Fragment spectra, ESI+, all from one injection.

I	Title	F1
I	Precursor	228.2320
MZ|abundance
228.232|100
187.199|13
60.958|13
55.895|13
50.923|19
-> Tentative composition C14H30NO+. Eluted at 0.2 min. Collision energy 23.

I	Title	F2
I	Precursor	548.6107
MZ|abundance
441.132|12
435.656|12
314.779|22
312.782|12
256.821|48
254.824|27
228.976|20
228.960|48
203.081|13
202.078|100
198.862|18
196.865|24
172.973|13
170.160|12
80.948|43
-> Likely inorganic or metal-containing ion. Eluted at 1.6 min. Collision energy 23.

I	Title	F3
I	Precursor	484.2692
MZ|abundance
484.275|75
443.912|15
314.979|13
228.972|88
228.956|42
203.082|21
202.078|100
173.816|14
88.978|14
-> Formula candidates: C20H44N3O6P2+ 0.58. If right, neutral C20H43N3O6P2, [M+H]+. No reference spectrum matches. Eluted at 0.3 min. Collision energy 23.

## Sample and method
Sample origin: Homo sapiens
Instrument: Thermo Orbitrap Exploris 240
Time: 48 hours post infection
Strain: HFF-hTERT fibroblasts
Material: cultured fibroblast cells
Treatment: HCMV infection (TB40/E-GFP)
Dataset: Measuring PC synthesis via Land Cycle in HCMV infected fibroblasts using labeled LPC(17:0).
